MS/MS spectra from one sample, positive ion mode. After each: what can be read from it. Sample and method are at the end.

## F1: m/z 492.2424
{"peakList": [[56.050, 51, "C3H6N+"], [69.070, 65, "C5H9+"], [70.065, 999, "C4H8N+"], [72.081, 227, "C4H10N+"], [83.060, 72, "C4H7N2+"], [84.044, 34], [84.081, 383, "C5H10N+"], [86.096, 921, "C5H12N+"], [87.055, 68, "C3H7N2O+"], [87.099, 35], [88.039, 61, "C3H6NO2+"], [93.045, 39], [95.060, 41, "C5H7N2+"], [104.053, 36], [110.071, 745, "C5H8N3+"], [120.081, 111, "C8H10N+"], [129.102, 176, "C6H13N2O+"], [130.086, 147, "C6H12NO2+"], [143.118, 54, "C7H15N2O+"], [147.112, 138, "C6H15N2O2+"], [148.087, 80, "C8H10N3+"], [155.081, 38], [159.092, 80, "C10H11N2+"], [170.060, 44, "C11H8NO+"], [173.129, 46, "C8H17N2O2+"], [175.118, 39], [193.108, 146, "C9H13N4O+"], [201.123, 83, "C9H17N2O3+"], [230.077, 35], [260.197, 118, "C12H26N3O3+"], [263.139, 308, "C14H19N2O3+"], [269.106, 96], [270.108, 66, "C11H16N3O5+"], [308.117, 57], [455.184, 39], [492.238, 57]]}
Tentative composition C23H34N5O7+. Another ion of the same compound would help confirm this. Confidence 0.84. Retention 3.7 min.

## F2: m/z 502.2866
{"peakList": [[56.050, 17], [69.070, 68, "C5H9+"], [70.065, 127, "C4H8N+"], [72.081, 130, "C4H10N+"], [74.060, 19], [83.060, 61, "C4H7N2+"], [84.044, 166, "C4H6NO+"], [84.081, 87, "C5H10N+"], [86.096, 999, "C5H12N+"], [101.071, 33], [102.055, 45, "C4H8NO2+"], [110.071, 90, "C5H8N3+"], [120.080, 25], [129.066, 29], [129.102, 60, "C6H13N2O+"], [130.050, 17], [131.118, 102, "C6H15N2O+"], [132.102, 55, "C6H14NO2+"], [141.102, 17], [143.118, 41, "C7H15N2O+"], [164.118, 16], [166.086, 23], [171.112, 26], [197.129, 35], [208.096, 18], [212.102, 27], [215.139, 18], [225.123, 46, "C11H17N2O3+"], [237.134, 21], [242.150, 234, "C11H20N3O3+"], [243.133, 85, "C11H19N2O4+"], [260.160, 16], [261.142, 23], [300.156, 15], [371.191, 76, "C16H27N4O6+"], [389.203, 18]]}
Tentative composition C22H40N5O8+. Confidence 0.68. Retention 3.7 min.

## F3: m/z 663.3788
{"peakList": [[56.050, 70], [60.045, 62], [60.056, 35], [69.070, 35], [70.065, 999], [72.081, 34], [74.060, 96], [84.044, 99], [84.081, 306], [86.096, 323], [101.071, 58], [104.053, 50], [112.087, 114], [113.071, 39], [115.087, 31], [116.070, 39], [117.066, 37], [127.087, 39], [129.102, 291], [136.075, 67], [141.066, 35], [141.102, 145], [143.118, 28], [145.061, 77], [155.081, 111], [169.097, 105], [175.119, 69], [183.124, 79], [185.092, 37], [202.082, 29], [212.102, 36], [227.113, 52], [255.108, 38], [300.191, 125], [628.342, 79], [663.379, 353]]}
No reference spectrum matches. Formula: undetermined. Low-mass fragments fit 169.097 C8H13N2O2+, 155.081 C7H11N2O2+, 145.061 C5H9N2O3+, 141.102 C7H13N2O+, 136.075 C8H10NO+, 129.102 C6H13N2O+, 112.087 C5H10N3+, 101.071 C4H9N2O+, 86.096 C5H12N+, 84.081 C5H10N+, 84.044 C4H6NO+, 74.060 C3H8NO+, 70.065 C4H8N+, 60.045 C2H6NO+, 56.050 C3H6N+. Retention 3.7 min.

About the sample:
Source: Mus musculus
Instrument: Q Exactive
Preparation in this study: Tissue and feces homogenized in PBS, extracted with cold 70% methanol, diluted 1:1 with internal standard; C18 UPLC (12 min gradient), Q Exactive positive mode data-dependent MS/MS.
Sample: extract: 70% methanol; material: duodenum; genotype: Baat knockout
Dataset: BAAT knockout mouse metabolome
Repository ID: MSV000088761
